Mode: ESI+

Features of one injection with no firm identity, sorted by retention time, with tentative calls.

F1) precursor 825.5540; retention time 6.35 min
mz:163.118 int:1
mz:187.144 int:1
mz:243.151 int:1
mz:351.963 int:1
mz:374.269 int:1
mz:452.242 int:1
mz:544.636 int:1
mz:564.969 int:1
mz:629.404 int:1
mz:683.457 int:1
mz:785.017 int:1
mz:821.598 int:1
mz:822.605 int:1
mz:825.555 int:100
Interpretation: Tentative composition C40H82NaO15+. Another ion of the same compound would help confirm this.

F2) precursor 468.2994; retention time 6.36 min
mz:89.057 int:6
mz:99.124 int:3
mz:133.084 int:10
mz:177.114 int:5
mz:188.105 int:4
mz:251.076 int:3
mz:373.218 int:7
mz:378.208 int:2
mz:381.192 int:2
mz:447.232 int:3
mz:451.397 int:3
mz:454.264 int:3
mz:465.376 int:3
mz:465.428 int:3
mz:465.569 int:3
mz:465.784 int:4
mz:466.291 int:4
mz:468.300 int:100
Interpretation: No annotation.

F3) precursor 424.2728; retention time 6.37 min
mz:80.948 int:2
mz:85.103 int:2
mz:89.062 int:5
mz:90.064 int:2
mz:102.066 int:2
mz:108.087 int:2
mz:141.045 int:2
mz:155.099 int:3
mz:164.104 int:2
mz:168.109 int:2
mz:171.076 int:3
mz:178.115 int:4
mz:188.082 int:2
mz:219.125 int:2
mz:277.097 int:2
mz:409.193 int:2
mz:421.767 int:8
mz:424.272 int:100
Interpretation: Small ions: 171.076 C7H11N2O3+, 141.045 C9H5N2+, 102.066 C3H8N3O+.

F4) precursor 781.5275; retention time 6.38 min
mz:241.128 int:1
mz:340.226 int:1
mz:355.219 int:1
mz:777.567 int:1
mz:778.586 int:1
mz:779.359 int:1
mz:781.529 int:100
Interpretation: Tentative composition C38H78NaO14+. Another ion of the same compound would help confirm this.

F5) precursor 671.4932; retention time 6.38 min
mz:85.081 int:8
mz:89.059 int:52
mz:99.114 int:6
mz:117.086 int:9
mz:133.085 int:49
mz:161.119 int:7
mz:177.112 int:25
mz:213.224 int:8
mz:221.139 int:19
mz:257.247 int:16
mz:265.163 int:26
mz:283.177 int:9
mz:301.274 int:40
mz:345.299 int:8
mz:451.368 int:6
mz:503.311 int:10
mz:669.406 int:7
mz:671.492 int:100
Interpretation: Ion C34H71O12+, likely [M+H]+ of C34H70O12; structure open. Likely class: Organooxygen compounds.
Possible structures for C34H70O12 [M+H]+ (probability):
- CCCCCCCCCCCCOCCOCCOCCOCCOCCOCCOCCOCCOCCOCCOCCO, p=0.45
- other, p=0.55
Fragment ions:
- 671.492 precursor
- 345.299 C20H41O4+
- 301.274 C18H37O3+
- 265.163 C12H25O6+
- 257.247 C16H33O2+
- 177.112 C8H17O4+
- 133.085 C6H13O3+
- 89.059 C4H9O2+

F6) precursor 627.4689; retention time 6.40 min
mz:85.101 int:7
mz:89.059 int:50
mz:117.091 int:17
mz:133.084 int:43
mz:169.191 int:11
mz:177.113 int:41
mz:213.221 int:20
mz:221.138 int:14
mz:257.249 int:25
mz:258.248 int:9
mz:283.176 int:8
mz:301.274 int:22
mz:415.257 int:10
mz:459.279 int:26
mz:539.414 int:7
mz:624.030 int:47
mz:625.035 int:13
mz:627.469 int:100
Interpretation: Ion formula C32H67O11+; adduct and structure open. This scan alone may not settle the call.

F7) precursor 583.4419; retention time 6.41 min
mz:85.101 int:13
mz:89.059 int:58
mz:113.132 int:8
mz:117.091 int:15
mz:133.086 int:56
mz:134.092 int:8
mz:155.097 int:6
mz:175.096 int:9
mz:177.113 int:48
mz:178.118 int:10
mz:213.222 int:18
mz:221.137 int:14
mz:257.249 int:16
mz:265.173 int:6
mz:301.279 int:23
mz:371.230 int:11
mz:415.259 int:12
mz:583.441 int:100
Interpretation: [M+H]+ of C30H62O10; a weak lead is Polidocanol, CCCCCCCCCCCCOCCOCCOCCOCCOCCOCCOCCOCCOCCO or something close to it.
Possible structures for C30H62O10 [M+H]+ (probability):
- Polidocanol, CCCCCCCCCCCCOCCOCCOCCOCCOCCOCCOCCOCCOCCO, p=0.56
- other, p=0.44
Fragment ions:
- 583.441 precursor
- 221.137 C10H21O5+
- 177.113 C8H17O4+
- 175.096 C8H15O4+
- 133.086 C6H13O3+
- 117.091 C6H13O2+
- 113.132 C8H17+
- 89.059 C4H9O2+
- 85.101 C6H13+

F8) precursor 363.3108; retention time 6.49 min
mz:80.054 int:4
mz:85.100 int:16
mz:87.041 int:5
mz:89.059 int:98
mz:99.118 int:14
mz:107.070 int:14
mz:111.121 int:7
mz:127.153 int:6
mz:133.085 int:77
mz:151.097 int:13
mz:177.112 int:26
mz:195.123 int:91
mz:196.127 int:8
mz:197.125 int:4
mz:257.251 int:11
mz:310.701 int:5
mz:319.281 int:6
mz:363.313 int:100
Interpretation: Small ions: 107.070 C4H11O3+, 89.059 C4H9O2+. Often a marker: 89.059 (polyethylene glycol unit); isomers are possible.

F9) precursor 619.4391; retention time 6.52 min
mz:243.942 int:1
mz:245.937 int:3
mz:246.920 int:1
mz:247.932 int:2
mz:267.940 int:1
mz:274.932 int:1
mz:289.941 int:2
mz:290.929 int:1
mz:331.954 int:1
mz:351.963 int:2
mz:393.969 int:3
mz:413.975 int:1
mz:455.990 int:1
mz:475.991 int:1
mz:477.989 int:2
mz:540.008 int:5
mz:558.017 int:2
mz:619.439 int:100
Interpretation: Tentative composition C31H64NaO10+. Another ion of the same compound would help confirm this.

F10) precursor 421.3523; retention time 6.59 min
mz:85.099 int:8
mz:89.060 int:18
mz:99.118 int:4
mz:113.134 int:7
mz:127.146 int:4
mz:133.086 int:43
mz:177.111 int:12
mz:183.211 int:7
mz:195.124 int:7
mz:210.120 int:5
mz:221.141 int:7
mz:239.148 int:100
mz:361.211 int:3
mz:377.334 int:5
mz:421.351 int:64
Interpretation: Ion C23H49O6+, likely [M+H]+ of C23H48O6; structure open. This scan alone may not settle the call.
Possible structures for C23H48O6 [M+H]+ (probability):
- 2-[2-[2-[2-(2-tridecoxyethoxy)ethoxy]ethoxy]ethoxy]ethanol, CCCCCCCCCCCCCOCCOCCOCCOCCOCCO, p=0.34
- CCCCCCCOCCOCCOCCOCCOCCOCCCCCC, p=0.03
- CCCCCCCCOCCOCCOCCOCCOCCOCCCCC, p=0.03
- CCCCCCCCC(CCCC)OCCOCCOCCOCCOCCO, p=0.03
- other, p=0.57
Fragment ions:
- 421.351 precursor
- 239.148 C10H23O6+ loss of C13H26
- 183.211 C13H27+

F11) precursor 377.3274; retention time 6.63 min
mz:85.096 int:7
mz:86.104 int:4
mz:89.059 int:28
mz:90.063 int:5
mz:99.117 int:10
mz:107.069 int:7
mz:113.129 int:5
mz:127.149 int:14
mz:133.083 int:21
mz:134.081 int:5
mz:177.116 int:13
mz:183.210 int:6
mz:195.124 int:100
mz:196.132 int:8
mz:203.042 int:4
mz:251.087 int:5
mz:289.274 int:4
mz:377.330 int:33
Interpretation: Tentative composition C21H45O5+. This scan alone may not settle the call.

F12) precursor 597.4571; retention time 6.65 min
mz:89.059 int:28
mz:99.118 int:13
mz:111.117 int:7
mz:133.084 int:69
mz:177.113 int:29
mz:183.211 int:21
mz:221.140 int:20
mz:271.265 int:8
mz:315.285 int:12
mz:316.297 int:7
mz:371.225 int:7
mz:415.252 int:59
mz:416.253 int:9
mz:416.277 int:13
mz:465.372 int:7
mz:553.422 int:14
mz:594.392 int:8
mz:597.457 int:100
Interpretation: Tentative composition C31H65O10+.

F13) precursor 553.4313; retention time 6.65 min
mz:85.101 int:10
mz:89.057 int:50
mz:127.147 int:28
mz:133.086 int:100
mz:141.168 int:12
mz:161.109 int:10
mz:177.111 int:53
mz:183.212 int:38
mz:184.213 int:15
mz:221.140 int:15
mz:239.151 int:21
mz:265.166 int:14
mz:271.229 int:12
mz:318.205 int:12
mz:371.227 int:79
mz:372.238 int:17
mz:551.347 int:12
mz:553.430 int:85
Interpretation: Ion C29H61O9+, likely [M+H]+ of C29H60O9; structure open. This scan alone may not settle the call.
Fragment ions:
- 553.430 precursor
- 371.227 C16H35O9+ loss of C13H26
- 177.111 C8H17O4+
- 133.086 C6H13O3+
- 127.147 C9H19+
- 85.101 C6H13+

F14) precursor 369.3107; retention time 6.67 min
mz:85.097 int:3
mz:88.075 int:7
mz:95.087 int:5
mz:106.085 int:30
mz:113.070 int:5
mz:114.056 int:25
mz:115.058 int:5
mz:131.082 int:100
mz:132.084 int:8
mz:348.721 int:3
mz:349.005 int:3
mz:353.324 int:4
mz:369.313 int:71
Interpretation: Ion formula C21H41N2O3+; adduct and structure open. This scan alone may not settle the call.
Possible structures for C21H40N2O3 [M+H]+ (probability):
- N-[3-(oxaldehydoylamino)propyl]hexadecanamide, CCCCCCCCCCCCCCCC(=O)NCCCNC(=O)C=O, p=0.15
- other, p=0.85
Fragment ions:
- 369.313 precursor
- 131.082 C5H11N2O2+
- 114.056 C5H8NO2+
- 113.070 C5H9N2O+
- 106.085 C4H12NO2+
- 88.075 C4H10NO+

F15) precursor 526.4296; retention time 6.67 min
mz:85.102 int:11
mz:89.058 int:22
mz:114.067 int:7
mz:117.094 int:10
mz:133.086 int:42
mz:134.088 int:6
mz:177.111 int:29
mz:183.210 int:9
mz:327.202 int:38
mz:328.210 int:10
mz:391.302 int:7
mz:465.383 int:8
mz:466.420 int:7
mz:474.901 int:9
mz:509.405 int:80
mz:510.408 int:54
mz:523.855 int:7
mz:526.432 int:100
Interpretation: Ion C27H60NO8+, likely [M+NH4]+ of C27H56O8; structure open. This scan alone may not settle the call.
Fragment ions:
- 526.432 precursor
- 509.405 C27H57O8+ loss of NH3
- 327.202 C14H31O8+ loss of C13H29N
- 183.210 C13H27+

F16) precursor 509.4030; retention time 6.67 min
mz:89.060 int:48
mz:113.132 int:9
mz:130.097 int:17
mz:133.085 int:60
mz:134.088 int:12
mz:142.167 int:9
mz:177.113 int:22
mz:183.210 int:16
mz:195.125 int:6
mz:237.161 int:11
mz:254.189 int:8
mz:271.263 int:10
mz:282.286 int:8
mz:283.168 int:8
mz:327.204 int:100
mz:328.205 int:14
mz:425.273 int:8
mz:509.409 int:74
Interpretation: Small ions: 130.097 C5H12N3O+, 113.132 C8H17+, 89.060 C4H9O2+. Often a marker: 89.060 (polyethylene glycol unit); isomers are possible.

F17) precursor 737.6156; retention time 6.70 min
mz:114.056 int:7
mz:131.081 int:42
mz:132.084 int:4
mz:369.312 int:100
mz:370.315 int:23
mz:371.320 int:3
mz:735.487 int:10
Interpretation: Tentative composition C42H81N4O6+.
Fragment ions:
- 369.312 C21H41N2O3+
- 131.081 C5H11N2O2+
- 114.056 C5H8NO2+

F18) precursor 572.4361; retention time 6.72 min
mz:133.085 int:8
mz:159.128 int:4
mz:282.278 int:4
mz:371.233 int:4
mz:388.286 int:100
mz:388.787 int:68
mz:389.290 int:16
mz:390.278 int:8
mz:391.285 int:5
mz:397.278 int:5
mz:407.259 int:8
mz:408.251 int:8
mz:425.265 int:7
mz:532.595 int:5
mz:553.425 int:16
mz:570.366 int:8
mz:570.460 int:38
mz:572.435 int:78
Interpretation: Tentative composition C28H62NO10+. This spectrum alone may not be enough to confirm it. Much of the strong signal is not assigned to this ion.

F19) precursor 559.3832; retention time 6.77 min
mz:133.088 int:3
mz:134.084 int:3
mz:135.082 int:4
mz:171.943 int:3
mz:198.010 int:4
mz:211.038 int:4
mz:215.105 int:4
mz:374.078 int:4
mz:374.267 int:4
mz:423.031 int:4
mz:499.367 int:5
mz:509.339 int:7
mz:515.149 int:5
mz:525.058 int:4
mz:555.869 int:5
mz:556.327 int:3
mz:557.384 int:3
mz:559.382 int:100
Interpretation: Tentative composition C28H56NaO9+. This scan alone may not settle the call.

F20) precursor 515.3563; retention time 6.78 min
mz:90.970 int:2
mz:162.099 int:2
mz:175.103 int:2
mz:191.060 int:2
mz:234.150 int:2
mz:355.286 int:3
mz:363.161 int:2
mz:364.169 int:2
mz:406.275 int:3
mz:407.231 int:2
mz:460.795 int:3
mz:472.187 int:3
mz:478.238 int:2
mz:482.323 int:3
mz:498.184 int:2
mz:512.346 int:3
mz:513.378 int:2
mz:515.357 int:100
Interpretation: Tentative composition C26H52NaO8+. This scan alone may not settle the call.

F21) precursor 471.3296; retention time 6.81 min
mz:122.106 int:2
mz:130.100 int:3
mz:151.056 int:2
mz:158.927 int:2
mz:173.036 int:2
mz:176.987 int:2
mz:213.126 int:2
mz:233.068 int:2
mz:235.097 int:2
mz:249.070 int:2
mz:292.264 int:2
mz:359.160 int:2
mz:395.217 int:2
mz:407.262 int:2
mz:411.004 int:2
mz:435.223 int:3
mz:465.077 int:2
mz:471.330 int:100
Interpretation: Ion formula C24H48NaO7+; adduct and structure open. Another ion of the same compound would help confirm this.

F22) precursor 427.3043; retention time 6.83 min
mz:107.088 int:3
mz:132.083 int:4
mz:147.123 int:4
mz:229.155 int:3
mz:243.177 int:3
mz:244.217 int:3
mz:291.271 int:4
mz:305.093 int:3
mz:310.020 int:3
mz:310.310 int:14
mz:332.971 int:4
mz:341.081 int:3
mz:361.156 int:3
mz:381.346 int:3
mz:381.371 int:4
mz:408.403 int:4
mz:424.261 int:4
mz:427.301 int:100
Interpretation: Tentative composition C22H44NaO6+. Another ion of the same compound would help confirm this.

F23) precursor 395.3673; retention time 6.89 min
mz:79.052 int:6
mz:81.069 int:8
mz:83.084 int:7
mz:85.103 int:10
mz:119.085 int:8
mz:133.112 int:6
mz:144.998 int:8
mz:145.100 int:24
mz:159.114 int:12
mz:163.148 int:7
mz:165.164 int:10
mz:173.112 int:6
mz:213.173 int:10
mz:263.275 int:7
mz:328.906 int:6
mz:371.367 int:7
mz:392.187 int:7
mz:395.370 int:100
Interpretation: Small ions: 165.164 C12H21+, 163.148 C12H19+, 119.085 C9H11+, 81.069 C6H9+.

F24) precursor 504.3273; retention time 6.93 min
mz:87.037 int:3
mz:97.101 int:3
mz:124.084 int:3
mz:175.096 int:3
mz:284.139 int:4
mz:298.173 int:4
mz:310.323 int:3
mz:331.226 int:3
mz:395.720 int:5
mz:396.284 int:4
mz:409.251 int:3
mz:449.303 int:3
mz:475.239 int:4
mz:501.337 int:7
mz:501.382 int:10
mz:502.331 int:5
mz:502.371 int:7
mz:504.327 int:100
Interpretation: Small ions: 97.101 C7H13+.

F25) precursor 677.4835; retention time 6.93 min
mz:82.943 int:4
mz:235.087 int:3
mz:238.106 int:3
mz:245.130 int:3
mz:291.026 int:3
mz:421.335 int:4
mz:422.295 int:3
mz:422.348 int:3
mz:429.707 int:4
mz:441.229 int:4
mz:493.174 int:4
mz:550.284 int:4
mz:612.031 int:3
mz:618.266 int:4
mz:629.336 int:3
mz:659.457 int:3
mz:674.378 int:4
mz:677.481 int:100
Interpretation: Tentative composition C34H70NaO11+. Another ion of the same compound would help confirm this.
